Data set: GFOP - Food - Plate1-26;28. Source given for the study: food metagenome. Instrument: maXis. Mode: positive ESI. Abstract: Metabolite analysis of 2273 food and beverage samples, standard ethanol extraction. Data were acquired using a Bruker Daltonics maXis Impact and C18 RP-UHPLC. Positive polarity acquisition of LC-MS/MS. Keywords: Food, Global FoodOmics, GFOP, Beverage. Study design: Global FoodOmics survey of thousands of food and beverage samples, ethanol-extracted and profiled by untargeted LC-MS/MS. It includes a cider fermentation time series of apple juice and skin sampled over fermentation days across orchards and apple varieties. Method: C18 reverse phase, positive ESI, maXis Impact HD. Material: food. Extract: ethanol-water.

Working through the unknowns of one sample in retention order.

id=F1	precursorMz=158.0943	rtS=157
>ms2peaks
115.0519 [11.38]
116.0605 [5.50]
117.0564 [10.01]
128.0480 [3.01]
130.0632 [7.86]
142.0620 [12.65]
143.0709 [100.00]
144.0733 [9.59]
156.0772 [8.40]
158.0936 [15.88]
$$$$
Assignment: Ion formula C11H12N+; adduct and structure open. May be an in-source fragment. Much of the strong signal is not assigned to this ion.

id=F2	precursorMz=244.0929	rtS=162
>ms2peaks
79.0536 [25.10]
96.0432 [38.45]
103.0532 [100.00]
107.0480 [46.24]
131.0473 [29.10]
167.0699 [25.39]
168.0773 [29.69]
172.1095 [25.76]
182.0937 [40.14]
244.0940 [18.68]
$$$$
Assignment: Likely formula C14H13NO3 ([M+H]+, ion C14H14NO3+). Estimated probability 0.76.
Possible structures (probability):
- 15% 3-phenyl-2-pyridin-2-yloxypropanoic acid, O=C(O)C(Cc1ccccc1)Oc1ccccn1 as [M+H]+
- 6% 2-(2-formylpyrrol-1-yl)-3-phenylpropanoic acid, O=Cc1cccn1C(Cc1ccccc1)C(=O)O as [M+H]+
- 4% 2-(3-hydroxypyridin-1-ium-1-yl)-3-phenylpropanoate, O=C(O)C(Cc1ccccc1)[n+]1cccc(O)c1 as [M]+
- 4% 3-(4-oxo-1-pyridinyl)-2-phenylpropanoic acid, O=C(O)C(Cn1ccc(=O)cc1)c1ccccc1 as [M+H]+
- 71% something else

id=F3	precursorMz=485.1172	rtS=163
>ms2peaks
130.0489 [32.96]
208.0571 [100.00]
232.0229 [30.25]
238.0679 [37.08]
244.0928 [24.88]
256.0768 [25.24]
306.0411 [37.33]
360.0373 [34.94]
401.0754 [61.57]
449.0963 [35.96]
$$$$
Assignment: Neutral losses: 2 H2O to 449.0963. Formula candidates: C23H21N2O10+ 0.25. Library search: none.

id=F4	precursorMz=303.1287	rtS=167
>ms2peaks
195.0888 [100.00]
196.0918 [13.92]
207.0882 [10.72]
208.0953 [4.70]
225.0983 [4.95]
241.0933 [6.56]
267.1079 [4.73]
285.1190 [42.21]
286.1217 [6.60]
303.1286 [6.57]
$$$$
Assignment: Neutral losses: H2O to 285.1190. [M+H]+ of C16H18N2O4; best candidate, uncertain: Aspergillspin B, OCC(O)C(O)CC(O)c1nccc2c1[nH]c1ccccc12. Class: Harmala alkaloids. This scan alone may not settle the call. Estimated probability 0.56.
Possible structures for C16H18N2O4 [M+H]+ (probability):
- 56% Aspergillspin B, OCC(O)C(O)CC(O)c1nccc2c1[nH]c1ccccc12
- 44% something else

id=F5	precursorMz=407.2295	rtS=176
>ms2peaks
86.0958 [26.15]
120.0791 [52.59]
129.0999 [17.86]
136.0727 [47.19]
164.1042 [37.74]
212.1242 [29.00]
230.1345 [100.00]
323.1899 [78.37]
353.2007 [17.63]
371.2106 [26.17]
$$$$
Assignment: Neutral losses: 2 H2O to 371.2106, 3 H2O to 353.2007. Fragments with one fitting formula: 86.0958 C5H12N+. Formula: undetermined. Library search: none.

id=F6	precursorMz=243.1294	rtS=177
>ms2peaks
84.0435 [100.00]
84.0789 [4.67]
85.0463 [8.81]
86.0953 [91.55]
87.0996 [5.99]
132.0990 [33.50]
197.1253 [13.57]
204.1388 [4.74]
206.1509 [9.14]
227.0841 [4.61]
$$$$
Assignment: Neutral losses: CH2O2 to 197.1253. Fragments with one fitting formula: 86.0953 C5H12N+. Formula: undetermined. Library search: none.

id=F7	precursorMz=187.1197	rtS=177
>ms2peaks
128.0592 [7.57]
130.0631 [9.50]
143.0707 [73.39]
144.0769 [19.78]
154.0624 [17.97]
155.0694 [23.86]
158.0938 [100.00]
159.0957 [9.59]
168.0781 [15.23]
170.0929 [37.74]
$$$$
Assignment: Neutral losses: NH3 to 170.0929. Formula candidates: C10H16N2Na+ 0.23. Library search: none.

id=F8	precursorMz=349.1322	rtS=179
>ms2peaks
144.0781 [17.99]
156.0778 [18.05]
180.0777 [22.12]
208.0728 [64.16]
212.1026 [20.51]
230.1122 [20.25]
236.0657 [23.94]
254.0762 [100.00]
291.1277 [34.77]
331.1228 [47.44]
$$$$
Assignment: Neutral losses: H2O to 331.1228. Formula: undetermined. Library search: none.

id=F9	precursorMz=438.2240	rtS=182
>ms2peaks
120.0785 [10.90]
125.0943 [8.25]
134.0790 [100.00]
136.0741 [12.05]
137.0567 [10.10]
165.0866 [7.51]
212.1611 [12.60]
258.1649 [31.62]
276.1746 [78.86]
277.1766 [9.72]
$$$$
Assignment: Neutral losses: C6H10O5 to 276.1746, C6H12O6 to 258.1649. Ion formula probably C19H33N3NaO7+. Another ion of the same compound would help confirm this. Estimated probability 0.66.

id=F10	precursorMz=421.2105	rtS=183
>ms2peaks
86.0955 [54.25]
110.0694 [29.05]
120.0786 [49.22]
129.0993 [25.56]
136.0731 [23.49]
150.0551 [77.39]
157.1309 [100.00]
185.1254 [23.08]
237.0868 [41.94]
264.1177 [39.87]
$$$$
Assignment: Fragments with one fitting formula: 86.0955 C5H12N+. Formula: undetermined. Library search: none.

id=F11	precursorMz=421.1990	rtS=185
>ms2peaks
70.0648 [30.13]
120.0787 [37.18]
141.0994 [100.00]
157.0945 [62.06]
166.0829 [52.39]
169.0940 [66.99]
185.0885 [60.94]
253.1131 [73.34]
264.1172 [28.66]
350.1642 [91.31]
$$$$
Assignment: Fragments with one fitting formula: 70.0648 C4H8N+. Formula: undetermined. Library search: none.

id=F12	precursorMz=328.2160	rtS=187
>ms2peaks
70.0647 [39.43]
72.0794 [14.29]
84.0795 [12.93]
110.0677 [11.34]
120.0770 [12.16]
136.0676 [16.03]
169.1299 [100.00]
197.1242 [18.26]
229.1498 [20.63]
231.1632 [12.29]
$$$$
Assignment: Fragments with one fitting formula: 84.0795 C5H10N+, 72.0794 C4H10N+, 70.0647 C4H8N+. Formula: undetermined. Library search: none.

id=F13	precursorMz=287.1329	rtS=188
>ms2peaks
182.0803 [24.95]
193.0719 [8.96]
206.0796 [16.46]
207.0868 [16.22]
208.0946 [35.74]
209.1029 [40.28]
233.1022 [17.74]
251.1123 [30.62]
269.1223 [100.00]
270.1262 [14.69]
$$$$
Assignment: Neutral losses: H2O to 269.1223, 2 H2O to 251.1123, 3 H2O to 233.1022. Formula candidates: C10H23O9+ 0.57; C11H19N4O5+ 0.43. If right, neutral C10H22O9, [M+H]+. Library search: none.

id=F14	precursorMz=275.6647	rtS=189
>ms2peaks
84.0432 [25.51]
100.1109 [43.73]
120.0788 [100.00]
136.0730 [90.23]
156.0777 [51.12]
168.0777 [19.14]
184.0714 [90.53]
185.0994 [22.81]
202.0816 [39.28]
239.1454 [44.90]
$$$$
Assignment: Formula: undetermined. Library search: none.

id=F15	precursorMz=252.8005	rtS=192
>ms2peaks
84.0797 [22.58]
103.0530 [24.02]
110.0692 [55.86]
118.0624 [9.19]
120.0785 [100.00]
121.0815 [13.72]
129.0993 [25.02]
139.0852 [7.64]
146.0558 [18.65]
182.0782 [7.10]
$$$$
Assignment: Formula: undetermined. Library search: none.

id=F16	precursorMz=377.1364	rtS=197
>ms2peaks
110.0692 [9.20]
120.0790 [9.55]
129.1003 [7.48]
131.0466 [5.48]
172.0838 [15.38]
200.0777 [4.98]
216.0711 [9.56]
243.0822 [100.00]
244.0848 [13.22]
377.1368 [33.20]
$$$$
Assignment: Formula: undetermined. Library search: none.

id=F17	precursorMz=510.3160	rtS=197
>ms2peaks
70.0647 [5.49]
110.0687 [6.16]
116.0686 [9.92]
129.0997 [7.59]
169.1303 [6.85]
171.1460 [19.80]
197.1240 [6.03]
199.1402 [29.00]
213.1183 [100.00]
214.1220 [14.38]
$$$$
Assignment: Fragments with one fitting formula: 116.0686 C5H10NO2+, 70.0647 C4H8N+. Formula: undetermined. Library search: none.

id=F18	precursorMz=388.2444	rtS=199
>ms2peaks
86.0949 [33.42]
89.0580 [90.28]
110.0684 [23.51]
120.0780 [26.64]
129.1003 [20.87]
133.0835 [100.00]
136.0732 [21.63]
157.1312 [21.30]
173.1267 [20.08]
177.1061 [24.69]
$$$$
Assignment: Fragments with one fitting formula: 89.0580 C4H9O2+, 86.0949 C5H12N+. Formula: undetermined. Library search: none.

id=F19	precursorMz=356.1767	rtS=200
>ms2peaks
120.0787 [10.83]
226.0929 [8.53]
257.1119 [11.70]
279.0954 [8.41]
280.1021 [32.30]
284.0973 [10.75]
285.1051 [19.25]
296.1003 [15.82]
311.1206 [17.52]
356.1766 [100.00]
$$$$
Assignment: Neutral losses: C2H7N to 311.1206. Formula: undetermined. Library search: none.

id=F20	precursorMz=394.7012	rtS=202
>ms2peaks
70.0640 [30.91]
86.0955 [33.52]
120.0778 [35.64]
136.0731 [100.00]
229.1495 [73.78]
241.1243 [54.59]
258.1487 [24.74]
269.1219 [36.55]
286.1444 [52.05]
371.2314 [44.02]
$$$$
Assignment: Fragments with one fitting formula: 86.0955 C5H12N+, 70.0640 C4H8N+. Formula: undetermined. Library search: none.

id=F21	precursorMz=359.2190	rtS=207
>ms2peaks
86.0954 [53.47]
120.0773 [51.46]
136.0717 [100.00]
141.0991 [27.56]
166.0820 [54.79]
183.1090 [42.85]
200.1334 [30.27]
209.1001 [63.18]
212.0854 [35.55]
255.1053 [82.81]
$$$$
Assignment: Fragments with one fitting formula: 86.0954 C5H12N+. Formula: undetermined. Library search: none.

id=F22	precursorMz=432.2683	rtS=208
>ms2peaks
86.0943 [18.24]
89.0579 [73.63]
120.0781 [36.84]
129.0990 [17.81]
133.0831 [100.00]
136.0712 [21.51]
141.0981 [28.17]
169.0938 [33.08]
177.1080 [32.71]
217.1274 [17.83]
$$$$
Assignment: Fragments with one fitting formula: 89.0579 C4H9O2+. Formula: undetermined. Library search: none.

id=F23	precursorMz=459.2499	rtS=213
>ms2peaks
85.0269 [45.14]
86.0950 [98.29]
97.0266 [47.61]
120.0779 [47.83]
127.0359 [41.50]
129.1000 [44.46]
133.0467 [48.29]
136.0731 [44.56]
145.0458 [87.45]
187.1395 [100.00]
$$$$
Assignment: Ion formula probably C19H35N6O7+. This spectrum alone may not be enough to confirm it. Estimated probability 0.51.

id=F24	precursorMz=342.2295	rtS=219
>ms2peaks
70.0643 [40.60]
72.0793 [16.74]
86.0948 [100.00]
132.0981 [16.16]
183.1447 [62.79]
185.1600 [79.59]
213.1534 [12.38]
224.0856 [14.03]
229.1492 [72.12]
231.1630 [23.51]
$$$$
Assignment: Ion formula probably C18H32NO5+. This spectrum alone may not be enough to confirm it. Much of the strong signal is not assigned to this ion.

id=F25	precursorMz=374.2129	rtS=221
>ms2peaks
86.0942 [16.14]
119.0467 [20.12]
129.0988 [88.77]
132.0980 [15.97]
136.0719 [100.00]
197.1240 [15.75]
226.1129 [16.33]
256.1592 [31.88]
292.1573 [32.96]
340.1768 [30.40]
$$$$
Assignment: Formula: undetermined. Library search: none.

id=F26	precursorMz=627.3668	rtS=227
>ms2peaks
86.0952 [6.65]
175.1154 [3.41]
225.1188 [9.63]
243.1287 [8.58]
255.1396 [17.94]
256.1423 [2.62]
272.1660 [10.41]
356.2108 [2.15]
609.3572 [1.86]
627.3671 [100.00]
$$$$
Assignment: Neutral losses: H2O to 609.3572. Fragments with one fitting formula: 86.0952 C5H12N+. Formula: undetermined. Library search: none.

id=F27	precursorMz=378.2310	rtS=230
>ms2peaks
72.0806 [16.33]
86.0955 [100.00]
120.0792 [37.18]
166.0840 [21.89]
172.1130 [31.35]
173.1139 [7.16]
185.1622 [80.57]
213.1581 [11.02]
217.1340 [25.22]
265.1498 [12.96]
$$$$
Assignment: Fragments with one fitting formula: 86.0955 C5H12N+, 72.0806 C4H10N+. Formula: undetermined. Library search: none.

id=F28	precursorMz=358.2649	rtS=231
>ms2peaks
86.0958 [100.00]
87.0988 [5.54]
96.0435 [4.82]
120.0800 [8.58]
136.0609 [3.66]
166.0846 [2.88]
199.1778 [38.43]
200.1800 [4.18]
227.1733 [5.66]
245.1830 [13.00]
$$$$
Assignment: Likely formula C18H35N3O4 ([M+H]+, ion C18H36N3O4+). Estimated probability 0.96.
Possible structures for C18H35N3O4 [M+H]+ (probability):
- 15% Leu-leu-leu, CC(C)CC(N)C(=O)NC(CC(C)C)C(=O)NC(CC(C)C)C(=O)O
- 4% Ile-Ile-Ile, CCC(C)C(N)C(=O)NC(C(=O)NC(C(=O)O)C(C)CC)C(C)CC
- 81% something else

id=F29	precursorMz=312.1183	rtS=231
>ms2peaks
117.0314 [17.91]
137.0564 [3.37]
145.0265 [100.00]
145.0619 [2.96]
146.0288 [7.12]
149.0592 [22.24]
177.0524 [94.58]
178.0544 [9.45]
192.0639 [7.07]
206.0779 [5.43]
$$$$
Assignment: Ion formula probably C18H18NO4+. This scan alone may not settle the call. Estimated probability 0.80.

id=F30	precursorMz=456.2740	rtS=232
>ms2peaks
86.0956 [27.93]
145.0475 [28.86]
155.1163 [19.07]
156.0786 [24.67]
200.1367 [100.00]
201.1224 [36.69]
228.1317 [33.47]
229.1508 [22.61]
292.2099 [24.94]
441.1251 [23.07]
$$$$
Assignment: Likely formula C21H37N5O6 ([M+H]+, ion C21H38N5O6+). This scan alone may not settle the call. Estimated probability 0.72.

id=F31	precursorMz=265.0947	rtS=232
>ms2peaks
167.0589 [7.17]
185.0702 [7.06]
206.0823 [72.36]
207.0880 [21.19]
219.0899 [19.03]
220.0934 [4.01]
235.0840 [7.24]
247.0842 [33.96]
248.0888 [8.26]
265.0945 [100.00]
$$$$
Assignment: Neutral losses: H2O to 247.0842, CH2O to 235.0840, CH2O2 to 219.0899. [M+H]+ of C16H12N2O2, probably Perlolyrine, OCc1ccc(-c2nccc3c2[nH]c2ccccc23)o1. Estimated probability 0.74.
Possible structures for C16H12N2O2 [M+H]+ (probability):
- 74% Perlolyrine, OCc1ccc(-c2nccc3c2[nH]c2ccccc23)o1
- 26% something else

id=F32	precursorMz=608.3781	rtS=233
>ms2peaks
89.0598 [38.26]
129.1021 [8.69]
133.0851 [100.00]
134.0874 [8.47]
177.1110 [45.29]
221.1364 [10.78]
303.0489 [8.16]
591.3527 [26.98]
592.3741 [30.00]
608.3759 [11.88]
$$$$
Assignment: Neutral losses: NH3 to 591.3527. [M+NH4]+ of C26H54O14, probably HO-PEG13-OH, OCCOCCOCCOCCOCCOCCOCCOCCOCCOCCOCCOCCOCCO. Class: Organooxygen compounds. This scan alone may not settle the call. Estimated probability 0.78.
Possible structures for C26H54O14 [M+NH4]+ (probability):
- 78% HO-PEG13-OH, OCCOCCOCCOCCOCCOCCOCCOCCOCCOCCOCCOCCOCCO
- 22% something else

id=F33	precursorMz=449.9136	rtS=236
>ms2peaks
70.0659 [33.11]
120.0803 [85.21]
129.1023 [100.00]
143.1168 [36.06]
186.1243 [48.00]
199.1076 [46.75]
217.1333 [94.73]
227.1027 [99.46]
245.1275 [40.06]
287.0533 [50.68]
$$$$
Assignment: Fragments with one fitting formula: 70.0659 C4H8N+. Formula: undetermined. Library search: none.

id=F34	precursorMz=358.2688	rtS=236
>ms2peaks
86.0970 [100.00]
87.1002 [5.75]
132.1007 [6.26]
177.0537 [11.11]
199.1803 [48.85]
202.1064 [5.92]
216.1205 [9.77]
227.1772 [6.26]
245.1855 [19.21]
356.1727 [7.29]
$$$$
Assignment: Likely formula C18H35N3O4 ([M+H]+, ion C18H36N3O4+). This scan alone may not settle the call. Estimated probability 0.89.
Possible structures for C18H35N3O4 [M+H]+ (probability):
- 10% Leu-leu-leu, CC(C)CC(N)C(=O)NC(CC(C)C)C(=O)NC(CC(C)C)C(=O)O
- 3% Leu-Leu-Ile, CCC(C)C(NC(=O)C(CC(C)C)NC(=O)C(N)CC(C)C)C(=O)O
- 3% Ile-Ile-Ile, CCC(C)C(N)C(=O)NC(C(=O)NC(C(=O)O)C(C)CC)C(C)CC
- 84% something else
